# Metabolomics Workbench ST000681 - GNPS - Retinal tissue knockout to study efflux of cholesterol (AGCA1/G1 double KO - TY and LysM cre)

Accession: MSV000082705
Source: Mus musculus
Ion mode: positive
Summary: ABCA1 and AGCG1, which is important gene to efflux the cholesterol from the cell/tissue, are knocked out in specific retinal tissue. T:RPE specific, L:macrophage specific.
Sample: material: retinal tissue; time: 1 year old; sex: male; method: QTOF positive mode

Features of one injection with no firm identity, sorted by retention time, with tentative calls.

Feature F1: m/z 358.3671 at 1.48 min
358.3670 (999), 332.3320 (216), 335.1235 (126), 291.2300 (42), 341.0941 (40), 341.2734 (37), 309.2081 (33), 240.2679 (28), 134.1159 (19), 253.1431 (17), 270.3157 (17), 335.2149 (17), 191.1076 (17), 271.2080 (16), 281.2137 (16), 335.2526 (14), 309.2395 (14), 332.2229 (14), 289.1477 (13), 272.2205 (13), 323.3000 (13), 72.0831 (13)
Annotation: Tentative composition C22H48NO2+. Possibly formed in the source.

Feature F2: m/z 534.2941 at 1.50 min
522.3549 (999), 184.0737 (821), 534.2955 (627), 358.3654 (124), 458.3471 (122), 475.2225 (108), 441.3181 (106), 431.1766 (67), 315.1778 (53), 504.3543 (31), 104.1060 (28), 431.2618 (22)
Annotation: Tentative composition C24H50KNO7P+.

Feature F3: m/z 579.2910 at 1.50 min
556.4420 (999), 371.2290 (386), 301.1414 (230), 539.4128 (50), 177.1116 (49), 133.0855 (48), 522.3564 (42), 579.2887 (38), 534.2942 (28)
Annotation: Tentative composition C32H44NaO8+. Some main peaks are unassigned, so the spectrum may be mixed.

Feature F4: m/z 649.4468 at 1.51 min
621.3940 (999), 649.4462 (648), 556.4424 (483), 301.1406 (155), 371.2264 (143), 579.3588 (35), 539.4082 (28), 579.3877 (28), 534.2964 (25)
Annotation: Tentative composition C32H66NaO11+. This ion alone may not settle the call. Some main peaks are unassigned, so the spectrum may be mixed.

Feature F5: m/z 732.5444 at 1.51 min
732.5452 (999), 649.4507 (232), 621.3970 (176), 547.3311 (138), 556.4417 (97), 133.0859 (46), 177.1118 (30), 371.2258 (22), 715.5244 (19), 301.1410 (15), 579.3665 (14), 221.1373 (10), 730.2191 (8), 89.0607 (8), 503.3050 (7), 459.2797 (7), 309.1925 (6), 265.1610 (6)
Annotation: Tentative composition C36H78NO13+.

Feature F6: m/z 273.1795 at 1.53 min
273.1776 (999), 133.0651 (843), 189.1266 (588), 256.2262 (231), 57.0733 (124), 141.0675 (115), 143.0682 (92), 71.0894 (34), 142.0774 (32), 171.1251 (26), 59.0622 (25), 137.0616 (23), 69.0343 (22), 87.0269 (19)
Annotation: Formula candidates: C13H25N2O4+ 0.18. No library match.

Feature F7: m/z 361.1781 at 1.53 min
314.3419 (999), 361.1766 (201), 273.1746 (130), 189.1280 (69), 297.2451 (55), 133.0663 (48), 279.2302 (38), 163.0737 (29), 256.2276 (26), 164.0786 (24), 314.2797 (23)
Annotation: Tentative composition C22H26NaO3+. This ion alone may not settle the call. Some main peaks are unassigned, so the spectrum may be mixed.

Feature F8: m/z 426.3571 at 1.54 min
426.3575 (999) precursor, 400.3429 (861) C23H46NO4+ loss of C2H2, 314.3403 (161) C20H44NO+, 361.1793 (71), 85.0305 (52), 341.2675 (50) C20H37O4+ loss of C5H11N, 409.2810 (25), 367.2823 (20), 88.1140 (19)
Annotation: Tentative composition C25H48NO4+. Class: Fatty Acyls.

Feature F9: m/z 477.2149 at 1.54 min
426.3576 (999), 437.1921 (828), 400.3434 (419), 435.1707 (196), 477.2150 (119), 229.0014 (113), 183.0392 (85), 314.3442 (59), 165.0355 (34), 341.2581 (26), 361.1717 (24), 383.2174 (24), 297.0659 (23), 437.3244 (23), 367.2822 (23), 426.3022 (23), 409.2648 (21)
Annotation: Tentative composition C22H39O7P2+. A better scan would help confirm this. Some main peaks are unassigned, so the spectrum may be mixed.

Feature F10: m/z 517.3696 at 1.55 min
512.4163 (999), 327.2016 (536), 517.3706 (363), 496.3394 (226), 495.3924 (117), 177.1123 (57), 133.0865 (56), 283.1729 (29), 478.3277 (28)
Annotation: The ion is C26H54NaO8+. This ion alone may not settle the call.

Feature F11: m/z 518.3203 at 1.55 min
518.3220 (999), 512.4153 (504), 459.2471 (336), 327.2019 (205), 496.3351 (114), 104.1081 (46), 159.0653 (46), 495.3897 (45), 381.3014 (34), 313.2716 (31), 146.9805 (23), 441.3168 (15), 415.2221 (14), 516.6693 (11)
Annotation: The ion is C24H50NNaO7P+.

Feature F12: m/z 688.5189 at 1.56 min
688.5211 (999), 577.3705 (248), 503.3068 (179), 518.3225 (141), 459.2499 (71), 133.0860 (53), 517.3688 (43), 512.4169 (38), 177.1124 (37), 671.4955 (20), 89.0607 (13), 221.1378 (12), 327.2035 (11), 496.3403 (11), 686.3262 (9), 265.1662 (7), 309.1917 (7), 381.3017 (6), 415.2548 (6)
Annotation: Tentative composition C34H74NO12+.

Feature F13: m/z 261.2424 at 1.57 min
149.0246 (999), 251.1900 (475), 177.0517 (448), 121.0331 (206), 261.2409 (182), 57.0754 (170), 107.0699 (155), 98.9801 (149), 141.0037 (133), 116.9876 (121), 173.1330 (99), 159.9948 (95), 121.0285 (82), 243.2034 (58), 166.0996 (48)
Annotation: Small ions: 107.0699 C4H11O3+. No formula scored well. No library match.

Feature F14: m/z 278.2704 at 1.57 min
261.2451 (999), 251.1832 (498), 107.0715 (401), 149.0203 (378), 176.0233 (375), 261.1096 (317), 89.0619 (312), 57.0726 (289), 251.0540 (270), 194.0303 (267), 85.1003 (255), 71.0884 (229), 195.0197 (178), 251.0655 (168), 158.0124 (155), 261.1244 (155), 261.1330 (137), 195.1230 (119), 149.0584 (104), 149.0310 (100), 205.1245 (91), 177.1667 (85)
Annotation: Mass differences fit NH3 to 261.2451. No formula scored well. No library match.

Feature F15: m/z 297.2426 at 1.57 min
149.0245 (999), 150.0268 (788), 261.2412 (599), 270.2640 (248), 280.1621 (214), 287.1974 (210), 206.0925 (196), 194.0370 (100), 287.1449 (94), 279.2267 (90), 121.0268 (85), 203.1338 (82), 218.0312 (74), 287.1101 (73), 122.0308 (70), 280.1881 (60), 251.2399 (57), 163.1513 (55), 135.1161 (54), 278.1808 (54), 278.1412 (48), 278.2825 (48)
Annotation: Tentative composition C18H33O3+.

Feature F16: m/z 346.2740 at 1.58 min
189.1266 (999) C13H17O+, 346.2741 (945) precursor, 133.0656 (354) C9H9O+, 339.2493 (65), 261.2461 (60), 339.1926 (50), 297.2396 (40), 119.0853 (33), 279.2243 (28), 131.0868 (27), 150.0263 (26), 145.0999 (25), 329.0012 (23), 173.1335 (23), 149.0236 (21), 133.1027 (20), 175.1482 (20), 163.1519 (20)
Annotation: Tentative composition C22H36NO2+.

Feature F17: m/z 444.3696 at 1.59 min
346.2742 (999) C22H36NO2+ loss of C3H14O3, 157.1008 (808) C12H13+, 444.3690 (697) precursor, 189.1266 (372) C13H17O+, 142.0762 (294), 227.1226 (235), 203.1432 (213) C14H19O+, 370.2870 (125), 203.1055 (102), 370.1998 (91), 353.2622 (75), 353.2136 (72), 141.0702 (65) C11H9+, 335.3017 (59), 346.3262 (56), 261.2410 (52), 165.0918 (52) C10H13O2+, 329.2710 (46) C19H37O4+, 59.0627 (45), 133.0660 (45) C9H9O+, 161.0983 (44), 339.2011 (43)
Annotation: Tentative composition C25H50NO5+. A better scan would help confirm this.

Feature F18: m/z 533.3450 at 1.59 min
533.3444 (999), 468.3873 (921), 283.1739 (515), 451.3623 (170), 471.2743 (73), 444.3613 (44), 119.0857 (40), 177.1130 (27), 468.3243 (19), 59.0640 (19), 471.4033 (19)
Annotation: Tentative composition C26H54KO8+. This ion alone may not settle the call.

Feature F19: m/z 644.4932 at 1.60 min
644.4924 (999) precursor, 533.3442 (222), 459.2785 (206) C20H43O11+, 468.3878 (94), 133.0860 (68) C6H13O3+, 177.1121 (42) C8H17O4+, 283.1747 (40) C12H27O7+, 627.4668 (30) C32H67O11+ loss of NH3, 451.3593 (19), 89.0608 (16) C4H9O2+, 221.1375 (13) C10H21O5+, 415.2548 (10) C18H39O10+, 471.2720 (10), 265.1656 (7), 371.2279 (7), 642.4451 (7)
Annotation: The ion is C32H70NO11+. Class: Organooxygen compounds.

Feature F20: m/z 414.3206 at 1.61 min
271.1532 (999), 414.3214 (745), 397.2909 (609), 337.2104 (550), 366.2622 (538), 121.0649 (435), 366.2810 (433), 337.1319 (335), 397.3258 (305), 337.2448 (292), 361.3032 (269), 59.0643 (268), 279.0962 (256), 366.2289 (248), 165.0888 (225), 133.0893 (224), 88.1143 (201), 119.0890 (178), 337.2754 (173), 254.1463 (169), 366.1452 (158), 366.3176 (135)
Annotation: Mass differences fit CH4S to 366.3176. No formula scored well. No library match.

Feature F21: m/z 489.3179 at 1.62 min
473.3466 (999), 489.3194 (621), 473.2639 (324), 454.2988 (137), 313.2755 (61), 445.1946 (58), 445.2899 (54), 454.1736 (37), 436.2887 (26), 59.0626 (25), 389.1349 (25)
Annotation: Tentative composition C29H45O6+. Possibly formed in the source. Some main peaks are unassigned, so the spectrum may be mixed.

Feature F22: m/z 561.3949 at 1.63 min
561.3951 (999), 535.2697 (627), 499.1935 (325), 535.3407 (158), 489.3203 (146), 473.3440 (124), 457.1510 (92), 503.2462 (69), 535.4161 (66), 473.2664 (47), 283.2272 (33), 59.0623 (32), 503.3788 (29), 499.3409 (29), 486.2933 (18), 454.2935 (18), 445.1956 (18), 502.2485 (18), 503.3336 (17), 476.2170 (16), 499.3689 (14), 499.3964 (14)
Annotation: Tentative composition C28H58NaO9+. A better scan would help confirm this.
